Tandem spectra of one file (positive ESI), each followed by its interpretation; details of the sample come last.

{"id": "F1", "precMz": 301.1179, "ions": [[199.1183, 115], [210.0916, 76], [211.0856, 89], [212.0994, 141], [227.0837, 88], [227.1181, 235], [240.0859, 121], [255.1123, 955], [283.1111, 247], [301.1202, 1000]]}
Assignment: Mass differences fit C2H2O3 to 227.1181. Tentative composition C16H17N2O4+. May be an in-source fragment. Estimated probability 0.62. tR 0.4 min.

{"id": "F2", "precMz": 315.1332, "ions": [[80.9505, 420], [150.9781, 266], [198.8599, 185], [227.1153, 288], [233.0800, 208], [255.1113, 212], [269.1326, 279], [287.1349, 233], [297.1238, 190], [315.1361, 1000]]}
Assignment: Mass differences fit H2O to 297.1238. Likely formula C17H18N2O4 ([M+H]+, ion C17H19N2O4+). tR 0.4 min.

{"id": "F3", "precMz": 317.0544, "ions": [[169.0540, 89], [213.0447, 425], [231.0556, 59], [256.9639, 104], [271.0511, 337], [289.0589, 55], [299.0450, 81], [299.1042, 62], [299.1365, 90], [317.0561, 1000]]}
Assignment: Mass differences fit H2O to 299.0450, CH2O2 to 271.0511, C3H2O3 to 231.0556. Formula candidates: C10H13N4O6S+ (score 0.14, explains 39%). tR 0.3 min.

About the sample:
Source given for the study: Homo sapiens/Rattus norvegicus
Method: QTOF positive mode
Study: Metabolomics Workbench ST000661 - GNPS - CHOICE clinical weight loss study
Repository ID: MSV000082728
